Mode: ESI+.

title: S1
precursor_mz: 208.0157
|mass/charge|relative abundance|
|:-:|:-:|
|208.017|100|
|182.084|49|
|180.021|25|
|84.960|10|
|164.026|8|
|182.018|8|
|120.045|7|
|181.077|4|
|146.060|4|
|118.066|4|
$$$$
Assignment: Precursor loses CO to 180.021, CO2 to 164.026. Formula: undetermined. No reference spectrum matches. Observed at 10.3 min.

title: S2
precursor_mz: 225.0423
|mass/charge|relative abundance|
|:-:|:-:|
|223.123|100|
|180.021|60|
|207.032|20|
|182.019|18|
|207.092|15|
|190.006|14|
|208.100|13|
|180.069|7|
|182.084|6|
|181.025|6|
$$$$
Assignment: Likely formula C10H9ClN2O2 ([M+H]+, ion C10H10ClN2O2+). Some main peaks are unassigned, so the spectrum may be mixed. Observed at 10.4 min.

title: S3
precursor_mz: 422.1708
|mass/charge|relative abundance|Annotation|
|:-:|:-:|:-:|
|360.135|100|C21H18N3O3+|
|342.125|32|C21H16N3O2+|
|324.114|26|C21H14N3O+|
|361.138|22||
|243.113|20|C14H15N2O2+|
|211.087|15|C13H11N2O+|
|212.094|15|C13H12N2O+•|
|227.082|13|C13H11N2O2+|
|390.146|12|C22H20N3O4+|
|225.103|12|C14H13N2O+|
$$$$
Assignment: Best ion formula, uncertain: C23H24N3O5+. Confidence 0.56. Observed at 10.6 min.

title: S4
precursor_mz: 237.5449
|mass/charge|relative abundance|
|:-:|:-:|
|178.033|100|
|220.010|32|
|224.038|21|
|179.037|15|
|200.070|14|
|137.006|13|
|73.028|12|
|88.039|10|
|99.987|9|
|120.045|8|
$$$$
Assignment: Formula: undetermined. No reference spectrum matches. Observed at 10.6 min.

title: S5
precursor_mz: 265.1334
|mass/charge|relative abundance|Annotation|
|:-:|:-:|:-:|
|209.108|100|C14H13N2+|
|236.095|59|C15H12N2O+•|
|265.133|57|precursor|
|208.099|27|C14H12N2+•|
|210.111|20||
|195.092|13|C13H11N2+|
|207.092|11|C14H11N2+|
|182.084|10||
|237.099|10||
|249.139|9||
$$$$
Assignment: Best ion formula, uncertain: C17H17N2O+. Confidence 0.84. Observed at 10.6 min.

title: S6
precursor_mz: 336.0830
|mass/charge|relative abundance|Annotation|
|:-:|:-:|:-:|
|172.043|100|C7H10NO2S+|
|131.061|96|C8H7N2+|
|206.031|25|C7H12NO2S2+|
|132.065|10||
|336.084|8|precursor|
|173.046|8||
|165.049|7|C8H9N2S+|
|128.053|5|C6H10NS+|
|174.037|4||
|130.065|3||
$$$$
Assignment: Best ion formula, uncertain: C15H18N3O2S2+. Confidence 0.53. Observed at 10.7 min.

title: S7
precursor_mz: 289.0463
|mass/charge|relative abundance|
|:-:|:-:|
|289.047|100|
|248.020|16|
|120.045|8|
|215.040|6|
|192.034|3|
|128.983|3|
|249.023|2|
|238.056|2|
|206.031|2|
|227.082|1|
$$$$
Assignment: Tentative formulas, best first: C14H13N2OS2+ 0.16. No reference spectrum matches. Observed at 10.7 min.

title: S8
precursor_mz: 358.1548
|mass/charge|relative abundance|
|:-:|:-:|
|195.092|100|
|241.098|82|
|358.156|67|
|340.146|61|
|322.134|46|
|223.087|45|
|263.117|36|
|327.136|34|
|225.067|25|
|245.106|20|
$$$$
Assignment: Precursor loses H2O to 340.146, 2 H2O to 322.134. Tentative formulas, best first: C22H20N3O2+ 0.88. Top candidate: [M+H]+ of C22H19N3O2. If C22H20N3O2+: assigned ions: 340.146 C22H18N3O+, 322.134 C22H16N3+, 263.117 C17H15N2O+, 241.098 C14H13N2O2+, 225.067 C13H9N2O2+, 223.087 C14H11N2O+, 195.092 C13H11N2+. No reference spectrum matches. Observed at 11.0 min.

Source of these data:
Organism or sample type: Pseudomonas protegens
MS platform: maXis
Preparation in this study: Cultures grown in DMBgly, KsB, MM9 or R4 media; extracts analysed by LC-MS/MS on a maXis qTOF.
Strain: Pf5
Medium: DMBgly
Data set: Dataset Creation from GNPS Molcular Networking - Pseudomonas, streptomycetes, and Nocardia spp.
Keywords: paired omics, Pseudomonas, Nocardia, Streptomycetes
